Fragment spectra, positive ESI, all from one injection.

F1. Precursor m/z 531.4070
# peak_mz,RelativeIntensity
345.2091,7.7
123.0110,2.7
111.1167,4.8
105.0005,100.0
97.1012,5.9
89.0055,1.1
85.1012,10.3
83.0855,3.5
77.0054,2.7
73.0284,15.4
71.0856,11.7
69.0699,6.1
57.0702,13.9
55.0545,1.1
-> Likely CCCCCCCCCCCCOC(=O)CCSCCC(=O)OCCCCCCC(O)CCCCC or a close isomer (C30H58O5S, [M+H]+). Likely class: Carboxylic acids and derivatives. Eluted at 17.2 min.
Annotated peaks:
  57.0702: C4H9+
  69.0699: C5H9+
  71.0856: C5H11+
  73.0284: C3H5O2+
  85.1012: C6H13+
  97.1012: C7H13+
  105.0005: C3H5O2S+
  111.1167: C8H15+
  345.2091: C18H33O4S+ (loss of C12H26O)
Chance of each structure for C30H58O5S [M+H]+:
  30% Didodecyl 3,3'-sulphinylbispropionate, CCCCCCCCCCCCOC(=O)CC[S+]([O-])CCC(=O)OCCCCCCCCCCCC
  5% CCCCCCCCCCCCOC(=O)CCSCCC(=O)OCCCCCCC(O)CCCCC
  4% CCCCCCCCCCCCOC(=O)CCSCC(O)C(=O)OCCCCCCCCCCCC
  3% CC(C)CCCCCCCCCOC(=O)CC[S+]([O-])CCC(=O)OCCCCCCCCCC(C)C (in silico)
  3% CCCCCCCCCCCCOC(=O)CCSCCC(=O)OCCCCCCCCCCCCO (in silico)
  55% not listed

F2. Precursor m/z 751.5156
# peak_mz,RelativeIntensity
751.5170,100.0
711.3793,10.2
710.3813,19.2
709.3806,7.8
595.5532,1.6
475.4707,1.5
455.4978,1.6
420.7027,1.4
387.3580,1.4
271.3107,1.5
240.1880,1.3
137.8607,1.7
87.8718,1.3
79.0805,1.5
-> Tentative composition C37H76NaO13+. This ion alone may not settle the call. Eluted at 15.1 min.

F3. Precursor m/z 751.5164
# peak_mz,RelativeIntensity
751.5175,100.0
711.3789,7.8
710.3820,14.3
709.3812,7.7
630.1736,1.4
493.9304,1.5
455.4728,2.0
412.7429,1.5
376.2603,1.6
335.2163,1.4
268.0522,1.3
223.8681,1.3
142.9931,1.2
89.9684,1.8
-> Tentative composition C37H76NaO13+. This ion alone may not settle the call. Eluted at 14.8 min.

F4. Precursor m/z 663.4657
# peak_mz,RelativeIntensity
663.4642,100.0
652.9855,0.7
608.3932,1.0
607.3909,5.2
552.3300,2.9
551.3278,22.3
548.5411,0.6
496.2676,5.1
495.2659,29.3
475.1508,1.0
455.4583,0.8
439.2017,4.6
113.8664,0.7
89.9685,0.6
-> Tentative composition C33H68NaO11+. This ion alone may not settle the call. Eluted at 14.9 min.

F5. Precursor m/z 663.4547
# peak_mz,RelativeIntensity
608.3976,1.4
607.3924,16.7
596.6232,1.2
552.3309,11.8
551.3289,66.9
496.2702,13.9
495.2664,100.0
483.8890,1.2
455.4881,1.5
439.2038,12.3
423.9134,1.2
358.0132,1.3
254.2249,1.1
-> [M+H]+ of C42H63O4P, probably Tris(2,4-di-tert-butylphenyl)phosphate, CC(C)(C)c1ccc(OP(=O)(Oc2ccc(C(C)(C)C)cc2C(C)(C)C)Oc2ccc(C(C)(C)C)cc2C(C)(C)C)c(C(C)(C)C)c1. Likely class: Organic phosphoric acids and derivatives. Eluted at 15.5 min.
Annotated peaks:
  439.2038: C26H32O4P+
  495.2664: C30H40O4P+ (loss of C12H24)
  551.3289: C34H48O4P+ (loss of C8H16)
  607.3924: C38H56O4P+ (loss of C4H8)
Chance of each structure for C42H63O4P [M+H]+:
  83% Tris(2,4-di-tert-butylphenyl)phosphate, CC(C)(C)c1ccc(OP(=O)(Oc2ccc(C(C)(C)C)cc2C(C)(C)C)Oc2ccc(C(C)(C)C)cc2C(C)(C)C)c(C(C)(C)C)c1
  17% not listed

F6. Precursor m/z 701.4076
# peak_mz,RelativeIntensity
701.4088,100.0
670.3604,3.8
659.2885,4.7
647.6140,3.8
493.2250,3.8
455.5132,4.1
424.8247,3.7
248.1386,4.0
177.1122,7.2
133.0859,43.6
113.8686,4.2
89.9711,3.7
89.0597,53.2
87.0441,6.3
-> By mass alone: 133.0859 C6H13O3+, 89.0597 C4H9O2+, 87.0441 C4H7O2+. Tentative formulas, best first: C34H62NaO13+ 0.25. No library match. Eluted at 15.7 min.

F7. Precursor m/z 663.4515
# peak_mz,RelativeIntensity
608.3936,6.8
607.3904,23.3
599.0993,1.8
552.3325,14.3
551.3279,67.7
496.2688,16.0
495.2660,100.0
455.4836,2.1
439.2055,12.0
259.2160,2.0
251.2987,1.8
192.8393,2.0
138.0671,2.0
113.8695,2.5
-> [M+H]+ of C42H63O4P, probably Tris(2,4-di-tert-butylphenyl)phosphate, CC(C)(C)c1ccc(OP(=O)(Oc2ccc(C(C)(C)C)cc2C(C)(C)C)Oc2ccc(C(C)(C)C)cc2C(C)(C)C)c(C(C)(C)C)c1. Eluted at 19.0 min.
Annotated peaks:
  495.2660: C30H40O4P+ (loss of C12H24)
  551.3279: C34H48O4P+ (loss of C8H16)
  607.3904: C38H56O4P+ (loss of C4H8)
Chance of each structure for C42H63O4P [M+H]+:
  82% Tris(2,4-di-tert-butylphenyl)phosphate, CC(C)(C)c1ccc(OP(=O)(Oc2ccc(C(C)(C)C)cc2C(C)(C)C)Oc2ccc(C(C)(C)C)cc2C(C)(C)C)c(C(C)(C)C)c1
  18% not listed

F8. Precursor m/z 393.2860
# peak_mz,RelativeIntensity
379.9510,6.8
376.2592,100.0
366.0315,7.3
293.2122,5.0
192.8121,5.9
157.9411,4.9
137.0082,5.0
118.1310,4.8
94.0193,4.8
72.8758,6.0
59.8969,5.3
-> Mass differences fit NH3 to 376.2592. Tentative formulas, best first: C21H37N4O3+ 0.51. The first would be C21H36N4O3 as [M+H]+. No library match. Eluted at 17.2 min.

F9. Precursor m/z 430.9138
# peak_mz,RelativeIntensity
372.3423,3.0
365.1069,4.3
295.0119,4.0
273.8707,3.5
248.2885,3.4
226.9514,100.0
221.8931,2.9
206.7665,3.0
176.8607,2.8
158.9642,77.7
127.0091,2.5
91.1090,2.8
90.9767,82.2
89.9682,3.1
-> Likely inorganic or metal-containing ion. Eluted at 19.4 min.

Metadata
Source: Micromonospora chokoriensis
Instrument: Q Exactive
Sample: method: Q Exactive; medium: A1 agar; extract: Bligh and Dyer extraction, lower layer, methanol reconstituted
Title: Micromonospora DesFerrioxamines
MassIVE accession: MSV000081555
